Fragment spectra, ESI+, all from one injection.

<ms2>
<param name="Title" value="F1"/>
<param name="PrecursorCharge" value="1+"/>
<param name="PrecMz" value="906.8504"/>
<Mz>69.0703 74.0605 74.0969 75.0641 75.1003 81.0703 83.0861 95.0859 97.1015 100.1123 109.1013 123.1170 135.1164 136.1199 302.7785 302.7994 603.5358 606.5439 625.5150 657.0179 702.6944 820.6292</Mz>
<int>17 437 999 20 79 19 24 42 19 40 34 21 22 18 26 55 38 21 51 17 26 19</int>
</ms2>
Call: Formula: undetermined. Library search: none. RT 20.8 min. Energy setting: 30.

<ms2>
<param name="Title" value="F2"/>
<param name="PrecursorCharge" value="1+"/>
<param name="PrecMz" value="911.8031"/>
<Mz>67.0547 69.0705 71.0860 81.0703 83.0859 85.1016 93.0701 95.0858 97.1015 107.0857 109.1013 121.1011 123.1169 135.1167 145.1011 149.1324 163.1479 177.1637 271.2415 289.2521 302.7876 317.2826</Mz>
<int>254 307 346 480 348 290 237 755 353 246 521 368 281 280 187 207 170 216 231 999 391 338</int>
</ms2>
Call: Formula: undetermined. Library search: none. RT 20.9 min. Energy setting: 30.

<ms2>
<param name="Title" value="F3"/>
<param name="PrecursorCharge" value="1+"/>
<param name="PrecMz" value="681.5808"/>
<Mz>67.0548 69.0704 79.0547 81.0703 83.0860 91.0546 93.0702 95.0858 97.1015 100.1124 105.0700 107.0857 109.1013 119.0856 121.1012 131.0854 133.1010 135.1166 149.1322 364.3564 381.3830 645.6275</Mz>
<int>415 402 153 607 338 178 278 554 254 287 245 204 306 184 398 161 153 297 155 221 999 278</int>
<ion>"C5H7+" "C5H9+" "C6H7+" "C6H9+" "C6H11+" "C7H7+" "C7H9+" "C7H11+" "C7H13+" "" "C8H9+" "C8H11+" "C8H13+" "C9H11+" "C9H13+" "C10H11+" "C10H13+" "C10H15+" "C11H17+" "" "" ""</ion>
</ms2>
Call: The ion is C45H77O4+. Class: Glycerolipids. Confidence 0.92. The spectrum may be mixed. RT 20.9 min. Energy setting: 30.

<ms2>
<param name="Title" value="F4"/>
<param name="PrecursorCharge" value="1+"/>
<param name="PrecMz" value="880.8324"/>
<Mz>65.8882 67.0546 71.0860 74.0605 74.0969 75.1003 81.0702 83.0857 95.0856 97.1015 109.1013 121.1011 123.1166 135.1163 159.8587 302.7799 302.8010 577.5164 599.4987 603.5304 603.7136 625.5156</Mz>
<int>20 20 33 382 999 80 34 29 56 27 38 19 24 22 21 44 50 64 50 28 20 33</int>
<ion>"" "" "" "" "" "" "" "" "C7H11+" "" "" "" "" "" "" "" "" "" "" "" "" ""</ion>
</ms2>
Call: Ion formula probably C55H110NO6+. Confidence 0.85. RT 20.8 min. Energy setting: 30.

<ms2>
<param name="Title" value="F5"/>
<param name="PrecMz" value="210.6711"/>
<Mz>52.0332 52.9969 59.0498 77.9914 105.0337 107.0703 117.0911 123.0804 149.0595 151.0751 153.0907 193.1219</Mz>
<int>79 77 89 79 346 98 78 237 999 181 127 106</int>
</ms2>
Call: Formula: undetermined. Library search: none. The spectrum may be mixed. RT 20.8 min. Energy setting: 30.

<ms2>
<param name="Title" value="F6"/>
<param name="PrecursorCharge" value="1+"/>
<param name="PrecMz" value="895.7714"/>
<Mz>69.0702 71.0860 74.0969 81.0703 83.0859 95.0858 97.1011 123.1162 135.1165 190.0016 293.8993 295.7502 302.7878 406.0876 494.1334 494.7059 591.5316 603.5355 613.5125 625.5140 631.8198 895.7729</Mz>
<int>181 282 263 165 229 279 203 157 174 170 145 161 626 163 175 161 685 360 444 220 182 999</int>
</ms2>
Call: The ion is C56H104NaO6+. This ion alone may not settle the call. RT 20.9 min. Energy setting: 30.

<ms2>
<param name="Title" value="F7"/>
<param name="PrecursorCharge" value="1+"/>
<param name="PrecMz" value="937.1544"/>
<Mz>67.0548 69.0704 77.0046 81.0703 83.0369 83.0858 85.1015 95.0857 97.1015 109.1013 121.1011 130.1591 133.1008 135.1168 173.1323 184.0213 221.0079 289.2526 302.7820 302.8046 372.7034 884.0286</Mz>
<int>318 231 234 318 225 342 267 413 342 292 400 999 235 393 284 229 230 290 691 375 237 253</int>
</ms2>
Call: Formula: undetermined. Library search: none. RT 20.9 min. Energy setting: 30.

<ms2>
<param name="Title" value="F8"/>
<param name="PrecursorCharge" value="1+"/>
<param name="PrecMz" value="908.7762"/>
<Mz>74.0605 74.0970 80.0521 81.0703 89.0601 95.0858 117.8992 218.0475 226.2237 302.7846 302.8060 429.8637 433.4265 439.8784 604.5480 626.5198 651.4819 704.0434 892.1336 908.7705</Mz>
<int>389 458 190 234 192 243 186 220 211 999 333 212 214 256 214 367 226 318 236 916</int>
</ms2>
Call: Formula: undetermined. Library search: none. RT 20.9 min. Energy setting: 30.

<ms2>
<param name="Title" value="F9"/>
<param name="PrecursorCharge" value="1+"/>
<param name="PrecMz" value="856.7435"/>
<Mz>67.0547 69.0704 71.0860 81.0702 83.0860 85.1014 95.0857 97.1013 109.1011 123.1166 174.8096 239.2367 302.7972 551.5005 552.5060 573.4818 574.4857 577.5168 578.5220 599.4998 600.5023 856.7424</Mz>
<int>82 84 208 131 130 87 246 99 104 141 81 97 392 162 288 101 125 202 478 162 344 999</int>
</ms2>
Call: Formula: undetermined. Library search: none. RT 20.8 min. Energy setting: 30.

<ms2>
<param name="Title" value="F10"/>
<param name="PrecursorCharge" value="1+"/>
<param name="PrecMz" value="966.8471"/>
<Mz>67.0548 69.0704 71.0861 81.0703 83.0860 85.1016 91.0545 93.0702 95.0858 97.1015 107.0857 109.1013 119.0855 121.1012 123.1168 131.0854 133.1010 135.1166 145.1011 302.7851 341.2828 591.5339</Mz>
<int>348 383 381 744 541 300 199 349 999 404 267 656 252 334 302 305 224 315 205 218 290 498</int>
<ion>"C5H7+" "C5H9+" "C5H11+" "C6H9+" "C6H11+" "C6H13+" "C7H7+" "C7H9+" "C7H11+" "C7H13+" "C8H11+" "C8H13+" "C9H11+" "C9H13+" "C9H15+" "C10H11+" "C10H13+" "C10H15+" "C11H13+" "" "" ""</ion>
</ms2>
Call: C62H112NO6+; most likely C62H108O6 as [M+NH4]+. No structure assigned. Confidence 0.98. RT 20.8 min. Energy setting: 30.

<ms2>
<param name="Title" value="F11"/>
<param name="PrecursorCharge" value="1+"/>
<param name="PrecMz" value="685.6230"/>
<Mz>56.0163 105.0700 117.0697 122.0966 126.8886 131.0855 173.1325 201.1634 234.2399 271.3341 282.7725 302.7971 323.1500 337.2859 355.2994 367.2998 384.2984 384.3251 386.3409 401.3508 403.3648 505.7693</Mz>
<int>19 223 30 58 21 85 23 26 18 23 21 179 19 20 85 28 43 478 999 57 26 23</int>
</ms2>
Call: Ion formula probably C44H81N2O3+. RT 20.8 min. Energy setting: 30.

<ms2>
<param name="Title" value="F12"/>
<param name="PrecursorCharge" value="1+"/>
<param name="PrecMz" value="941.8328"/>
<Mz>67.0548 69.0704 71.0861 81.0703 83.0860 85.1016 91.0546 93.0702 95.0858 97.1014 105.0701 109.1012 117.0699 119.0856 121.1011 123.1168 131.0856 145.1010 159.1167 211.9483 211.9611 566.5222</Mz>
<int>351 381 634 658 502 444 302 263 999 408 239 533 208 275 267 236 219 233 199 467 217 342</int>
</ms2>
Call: Ion formula probably C60H110NO6+. RT 20.9 min. Energy setting: 30.

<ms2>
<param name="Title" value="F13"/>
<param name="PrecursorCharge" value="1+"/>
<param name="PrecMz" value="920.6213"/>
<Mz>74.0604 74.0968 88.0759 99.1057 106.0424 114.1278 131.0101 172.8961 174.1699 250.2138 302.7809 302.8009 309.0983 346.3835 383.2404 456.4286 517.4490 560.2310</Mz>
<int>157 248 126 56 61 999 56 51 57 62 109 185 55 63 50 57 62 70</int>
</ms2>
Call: Formula: undetermined. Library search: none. The spectrum may be mixed. RT 20.8 min. Energy setting: 30.

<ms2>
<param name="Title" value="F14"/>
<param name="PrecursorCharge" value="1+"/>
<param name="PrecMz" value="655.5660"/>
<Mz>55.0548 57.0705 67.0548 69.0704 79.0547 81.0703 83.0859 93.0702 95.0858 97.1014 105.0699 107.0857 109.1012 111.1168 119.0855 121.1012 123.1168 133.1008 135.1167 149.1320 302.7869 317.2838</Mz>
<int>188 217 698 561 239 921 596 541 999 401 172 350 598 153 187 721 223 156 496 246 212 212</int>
<ion>"C4H7+" "C4H9+" "C5H7+" "C5H9+" "C6H7+" "C6H9+" "C6H11+" "C7H9+" "C7H11+" "C7H13+" "C8H9+" "C8H11+" "C8H13+" "C8H15+" "C9H11+" "C9H13+" "C9H15+" "C10H13+" "C10H15+" "C11H17+" "" "C22H37O+"</ion>
</ms2>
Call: Ion formula probably C43H75O4+. RT 20.8 min. Energy setting: 30.

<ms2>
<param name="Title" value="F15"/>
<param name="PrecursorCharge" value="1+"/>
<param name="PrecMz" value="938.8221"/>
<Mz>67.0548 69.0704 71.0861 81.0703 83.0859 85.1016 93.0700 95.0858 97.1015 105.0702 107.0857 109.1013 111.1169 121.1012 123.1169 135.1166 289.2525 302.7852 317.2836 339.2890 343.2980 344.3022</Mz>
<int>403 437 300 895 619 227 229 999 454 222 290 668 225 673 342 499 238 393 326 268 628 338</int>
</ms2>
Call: Formula: undetermined. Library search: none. RT 20.9 min. Energy setting: 30.

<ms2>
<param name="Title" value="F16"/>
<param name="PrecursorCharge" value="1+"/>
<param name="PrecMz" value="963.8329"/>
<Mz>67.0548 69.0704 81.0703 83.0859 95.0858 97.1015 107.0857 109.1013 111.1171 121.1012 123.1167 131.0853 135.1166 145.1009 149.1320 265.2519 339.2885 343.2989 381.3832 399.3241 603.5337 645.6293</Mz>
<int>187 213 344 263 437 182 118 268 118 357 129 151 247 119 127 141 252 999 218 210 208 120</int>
<ion>"C5H7+" "C5H9+" "C6H9+" "C6H11+" "C7H11+" "C7H13+" "C8H11+" "C8H13+" "C8H15+" "C9H13+" "C9H15+" "C10H11+" "C10H15+" "C11H13+" "C11H17+" "" "" "" "" "" "" ""</ion>
</ms2>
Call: Ion formula probably C63H111O6+. This ion alone may not settle the call. Confidence 0.65. RT 20.9 min. Energy setting: 30.

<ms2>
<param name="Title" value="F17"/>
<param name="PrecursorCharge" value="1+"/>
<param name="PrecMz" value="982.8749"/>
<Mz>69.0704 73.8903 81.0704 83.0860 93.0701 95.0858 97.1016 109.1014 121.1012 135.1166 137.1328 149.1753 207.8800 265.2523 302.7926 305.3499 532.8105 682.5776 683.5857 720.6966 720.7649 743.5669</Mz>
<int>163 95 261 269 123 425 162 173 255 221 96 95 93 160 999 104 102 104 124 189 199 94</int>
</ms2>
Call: Formula: undetermined. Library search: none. RT 20.8 min. Energy setting: 30.

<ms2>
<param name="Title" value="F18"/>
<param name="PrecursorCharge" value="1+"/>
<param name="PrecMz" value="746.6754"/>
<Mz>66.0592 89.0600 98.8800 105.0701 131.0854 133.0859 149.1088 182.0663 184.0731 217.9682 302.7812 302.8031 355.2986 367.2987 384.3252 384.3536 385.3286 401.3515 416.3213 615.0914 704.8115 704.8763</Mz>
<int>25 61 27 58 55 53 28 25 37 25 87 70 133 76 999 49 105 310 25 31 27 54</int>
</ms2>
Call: Tentative formulas, best first: C46H88N3O4+ (score 0.43, explains 59%). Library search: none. RT 20.9 min. Energy setting: 30.

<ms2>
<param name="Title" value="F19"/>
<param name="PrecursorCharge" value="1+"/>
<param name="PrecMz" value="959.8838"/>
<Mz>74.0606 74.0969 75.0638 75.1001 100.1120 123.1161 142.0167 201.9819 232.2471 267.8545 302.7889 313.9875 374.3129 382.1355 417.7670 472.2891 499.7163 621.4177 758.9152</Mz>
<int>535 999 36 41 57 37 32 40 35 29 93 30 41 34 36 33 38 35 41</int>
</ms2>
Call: Formula: undetermined. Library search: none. RT 20.8 min. Energy setting: 30.

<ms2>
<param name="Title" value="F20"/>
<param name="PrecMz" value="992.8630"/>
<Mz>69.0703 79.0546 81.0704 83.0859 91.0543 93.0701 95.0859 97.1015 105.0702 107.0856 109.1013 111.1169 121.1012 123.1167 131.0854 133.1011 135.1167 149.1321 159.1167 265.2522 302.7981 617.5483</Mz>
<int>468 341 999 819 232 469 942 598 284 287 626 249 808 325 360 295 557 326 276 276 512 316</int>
<ion>"C5H9+" "C6H7+" "C6H9+" "C6H11+" "C7H7+" "C7H9+" "C7H11+" "C7H13+" "C8H9+" "C8H11+" "C8H13+" "C8H15+" "C9H13+" "C9H15+" "C10H11+" "C10H13+" "C10H15+" "C11H17+" "C12H15+" "C18H33O+" "" ""</ion>
</ms2>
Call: Ion formula probably C64H114NO6+. RT 20.8 min. Energy setting: 30.

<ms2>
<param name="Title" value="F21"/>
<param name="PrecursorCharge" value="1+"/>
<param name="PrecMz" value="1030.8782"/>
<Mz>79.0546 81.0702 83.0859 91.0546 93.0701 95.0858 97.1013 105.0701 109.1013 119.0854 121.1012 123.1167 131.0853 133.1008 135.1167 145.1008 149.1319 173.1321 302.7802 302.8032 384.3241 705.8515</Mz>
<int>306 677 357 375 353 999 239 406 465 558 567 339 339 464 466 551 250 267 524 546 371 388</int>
<ion>"C6H7+" "C6H9+" "C6H11+" "C7H7+" "C7H9+" "C7H11+" "C7H13+" "C8H9+" "C8H13+" "C9H11+" "C9H13+" "C9H15+" "C10H11+" "C10H13+" "C10H15+" "C11H13+" "C11H17+" "C13H17+" "" "" "" ""</ion>
</ms2>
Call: Ion formula probably C67H116NO6+. RT 20.9 min. Energy setting: 30.

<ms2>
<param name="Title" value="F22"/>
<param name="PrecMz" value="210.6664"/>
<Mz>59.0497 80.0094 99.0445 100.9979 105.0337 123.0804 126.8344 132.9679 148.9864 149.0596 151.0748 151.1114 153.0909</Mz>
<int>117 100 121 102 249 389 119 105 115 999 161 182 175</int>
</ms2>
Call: Formula: undetermined. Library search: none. RT 20.8 min. Energy setting: 30.

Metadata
MS platform: Thermo Q Exactive HF-X Orbitrap
Preparation in this study: Cells treated 24 h, MTBE/methanol lipid extraction with SPLASH LIPIDOMIX internal standard; reversed phase C30 LC, Q Exactive HF-X, polarity switching, MS 200-1400 m/z.
Run type: pooled QC
Method: data-dependent MS2, positive mode
Run details: material: Hep3B Cells; chromatography: Reversed phase; Thermo Accucore C30 (150 x 2.1mm,2.6um)
Data set: Hep3B PNPLA3 wild type and PNPLA3(I148M) lipidomics
